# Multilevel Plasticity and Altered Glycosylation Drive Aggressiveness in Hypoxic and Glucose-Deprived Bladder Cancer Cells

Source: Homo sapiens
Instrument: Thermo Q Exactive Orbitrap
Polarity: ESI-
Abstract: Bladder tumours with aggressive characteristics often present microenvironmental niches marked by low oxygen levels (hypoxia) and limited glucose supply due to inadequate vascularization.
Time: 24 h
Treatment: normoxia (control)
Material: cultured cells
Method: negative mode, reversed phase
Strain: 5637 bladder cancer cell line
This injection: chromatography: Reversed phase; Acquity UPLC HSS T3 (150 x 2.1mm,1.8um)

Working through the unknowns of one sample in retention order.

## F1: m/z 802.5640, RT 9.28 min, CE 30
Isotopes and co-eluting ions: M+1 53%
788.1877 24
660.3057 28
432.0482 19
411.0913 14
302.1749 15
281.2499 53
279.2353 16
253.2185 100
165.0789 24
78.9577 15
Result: Ion formula probably C43H81NO10P-.

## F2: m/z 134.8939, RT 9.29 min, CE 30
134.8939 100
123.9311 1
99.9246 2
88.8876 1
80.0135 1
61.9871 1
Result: Reads as inorganic or metal-containing ion. Estimated probability 0.65.

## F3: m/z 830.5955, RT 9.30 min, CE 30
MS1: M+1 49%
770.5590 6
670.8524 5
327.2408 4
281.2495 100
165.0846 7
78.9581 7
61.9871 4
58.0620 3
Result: Ion formula probably C45H85NO10P-. This scan alone may not settle the call.

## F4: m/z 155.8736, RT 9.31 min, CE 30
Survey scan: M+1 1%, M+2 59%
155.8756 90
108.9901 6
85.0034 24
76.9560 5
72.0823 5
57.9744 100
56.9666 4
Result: Reads as inorganic or metal-containing ion. This scan alone may not settle the call. Estimated probability 0.75.

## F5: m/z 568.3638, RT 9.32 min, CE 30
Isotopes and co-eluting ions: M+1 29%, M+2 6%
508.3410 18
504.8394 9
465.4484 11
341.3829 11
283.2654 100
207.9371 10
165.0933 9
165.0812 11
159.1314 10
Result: The ion is C27H55NO9P-.

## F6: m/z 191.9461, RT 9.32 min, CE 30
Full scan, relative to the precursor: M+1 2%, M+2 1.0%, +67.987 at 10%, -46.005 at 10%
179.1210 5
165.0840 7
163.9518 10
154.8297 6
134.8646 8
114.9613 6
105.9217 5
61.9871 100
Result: Reads as inorganic or metal-containing ion. This scan alone may not settle the call. Estimated probability 0.78.

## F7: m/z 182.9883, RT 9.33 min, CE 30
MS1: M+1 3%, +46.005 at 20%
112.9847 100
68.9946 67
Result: Ion formula probably C3HF6O2-. Estimated probability 0.52.
Peak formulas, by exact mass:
  112.9847 = C2F3O2- loss of CHF3
  68.9946 = CF3-

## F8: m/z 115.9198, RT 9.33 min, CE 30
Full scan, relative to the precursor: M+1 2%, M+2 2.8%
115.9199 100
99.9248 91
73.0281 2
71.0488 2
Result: Reads as inorganic or metal-containing ion. This scan alone may not settle the call. Estimated probability 0.77.

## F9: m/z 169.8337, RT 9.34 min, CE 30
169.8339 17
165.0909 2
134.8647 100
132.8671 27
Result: Reads as inorganic or metal-containing ion. Estimated probability 0.65.

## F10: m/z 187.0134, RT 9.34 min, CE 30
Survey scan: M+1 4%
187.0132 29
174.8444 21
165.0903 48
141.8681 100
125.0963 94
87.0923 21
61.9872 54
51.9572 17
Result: Reads as inorganic or metal-containing ion. Estimated probability 0.80.

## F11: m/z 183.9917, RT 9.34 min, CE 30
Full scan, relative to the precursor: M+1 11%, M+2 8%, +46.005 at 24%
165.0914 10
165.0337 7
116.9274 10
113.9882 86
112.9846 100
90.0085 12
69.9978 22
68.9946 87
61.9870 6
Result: The ion is C3HF6O2-. What was isolated is the M+1 isotope of that ion. Estimated probability 0.92.

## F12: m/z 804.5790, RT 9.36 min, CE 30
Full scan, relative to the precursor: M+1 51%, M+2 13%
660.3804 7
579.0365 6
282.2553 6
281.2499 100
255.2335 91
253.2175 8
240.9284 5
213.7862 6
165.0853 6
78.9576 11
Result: The ion is C43H83NO10P-. This scan alone may not settle the call.

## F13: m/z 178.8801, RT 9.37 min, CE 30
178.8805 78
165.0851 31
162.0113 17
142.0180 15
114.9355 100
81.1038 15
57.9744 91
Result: Reads as inorganic or metal-containing ion. Estimated probability 0.80. The spectrum may be mixed.

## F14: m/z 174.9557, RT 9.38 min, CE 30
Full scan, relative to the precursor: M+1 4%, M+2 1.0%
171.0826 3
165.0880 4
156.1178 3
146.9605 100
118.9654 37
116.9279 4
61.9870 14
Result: Reads as inorganic or metal-containing ion. Estimated probability 0.80.

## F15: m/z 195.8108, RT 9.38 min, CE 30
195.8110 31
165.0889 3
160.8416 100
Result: Reads as inorganic or metal-containing ion. Estimated probability 0.65.

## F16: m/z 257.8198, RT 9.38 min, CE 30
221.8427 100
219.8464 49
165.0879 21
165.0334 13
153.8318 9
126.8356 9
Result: Reads as inorganic or metal-containing ion. Estimated probability 0.65.

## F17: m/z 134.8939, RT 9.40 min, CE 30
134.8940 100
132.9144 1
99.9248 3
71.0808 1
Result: Reads as inorganic or metal-containing ion. This scan alone may not settle the call. Estimated probability 0.78.

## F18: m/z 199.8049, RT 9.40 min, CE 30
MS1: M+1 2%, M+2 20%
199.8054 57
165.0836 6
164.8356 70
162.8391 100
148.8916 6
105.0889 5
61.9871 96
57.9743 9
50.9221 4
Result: Reads as inorganic or metal-containing ion. Estimated probability 0.80.

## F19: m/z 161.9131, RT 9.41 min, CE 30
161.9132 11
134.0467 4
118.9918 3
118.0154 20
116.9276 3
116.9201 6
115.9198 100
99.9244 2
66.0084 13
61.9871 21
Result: Reads as inorganic or metal-containing ion. Estimated probability 0.80.

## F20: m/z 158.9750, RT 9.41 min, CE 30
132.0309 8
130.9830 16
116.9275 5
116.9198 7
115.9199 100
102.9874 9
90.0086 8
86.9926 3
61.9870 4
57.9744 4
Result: Reads as inorganic or metal-containing ion. Estimated probability 0.80. The spectrum may be mixed.

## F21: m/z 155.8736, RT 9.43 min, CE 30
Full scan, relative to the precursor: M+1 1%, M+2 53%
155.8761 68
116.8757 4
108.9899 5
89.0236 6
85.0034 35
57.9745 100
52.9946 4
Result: Reads as inorganic or metal-containing ion. Estimated probability 0.80.

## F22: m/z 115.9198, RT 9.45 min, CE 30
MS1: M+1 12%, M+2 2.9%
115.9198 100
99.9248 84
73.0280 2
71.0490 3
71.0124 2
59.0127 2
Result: Reads as inorganic or metal-containing ion. This scan alone may not settle the call. Estimated probability 0.78.

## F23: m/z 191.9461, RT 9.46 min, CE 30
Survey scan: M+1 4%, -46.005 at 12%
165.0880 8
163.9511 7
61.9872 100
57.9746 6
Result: Reads as inorganic or metal-containing ion. Estimated probability 0.80.

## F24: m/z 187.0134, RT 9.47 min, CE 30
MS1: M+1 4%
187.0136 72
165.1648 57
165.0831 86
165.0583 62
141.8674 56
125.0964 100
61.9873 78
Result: Reads as inorganic or metal-containing ion. This scan alone may not settle the call. Estimated probability 0.78.

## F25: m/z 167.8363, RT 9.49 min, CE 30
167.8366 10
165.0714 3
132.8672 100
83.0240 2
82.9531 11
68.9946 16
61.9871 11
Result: Reads as inorganic or metal-containing ion. Estimated probability 0.80.

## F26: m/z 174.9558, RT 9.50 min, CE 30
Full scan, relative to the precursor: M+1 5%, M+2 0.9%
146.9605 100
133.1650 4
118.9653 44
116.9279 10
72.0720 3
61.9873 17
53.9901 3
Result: Reads as inorganic or metal-containing ion. Estimated probability 0.80.

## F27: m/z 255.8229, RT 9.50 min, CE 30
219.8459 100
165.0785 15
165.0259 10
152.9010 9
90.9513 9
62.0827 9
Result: Reads as inorganic or metal-containing ion. Estimated probability 0.65. The spectrum may be mixed.

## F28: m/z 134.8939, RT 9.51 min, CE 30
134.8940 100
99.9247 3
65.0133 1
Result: Reads as inorganic or metal-containing ion. This scan alone may not settle the call. Estimated probability 0.78.

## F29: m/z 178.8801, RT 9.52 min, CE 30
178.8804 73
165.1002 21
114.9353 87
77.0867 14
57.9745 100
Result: Reads as inorganic or metal-containing ion. Estimated probability 0.80. The spectrum may be mixed.

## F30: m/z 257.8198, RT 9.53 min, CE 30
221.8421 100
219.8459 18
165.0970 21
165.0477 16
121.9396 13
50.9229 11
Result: Reads as inorganic or metal-containing ion. Estimated probability 0.80.

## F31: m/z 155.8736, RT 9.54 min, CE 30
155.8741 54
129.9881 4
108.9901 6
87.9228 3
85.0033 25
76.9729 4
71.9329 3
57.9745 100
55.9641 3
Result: Reads as inorganic or metal-containing ion. This scan alone may not settle the call. Estimated probability 0.75.

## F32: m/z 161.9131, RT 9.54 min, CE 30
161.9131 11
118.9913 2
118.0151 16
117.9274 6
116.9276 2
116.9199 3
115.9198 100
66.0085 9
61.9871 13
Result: Reads as inorganic or metal-containing ion. Estimated probability 0.80.

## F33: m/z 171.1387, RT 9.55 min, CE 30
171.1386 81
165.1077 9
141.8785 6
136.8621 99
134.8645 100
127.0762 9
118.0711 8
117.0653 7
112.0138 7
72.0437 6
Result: Reads as inorganic or metal-containing ion. Estimated probability 0.80. The spectrum may be mixed.

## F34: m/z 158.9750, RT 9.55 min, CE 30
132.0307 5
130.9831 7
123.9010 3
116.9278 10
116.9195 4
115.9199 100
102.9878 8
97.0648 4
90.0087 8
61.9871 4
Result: Reads as inorganic or metal-containing ion. Estimated probability 0.80. The spectrum may be mixed.
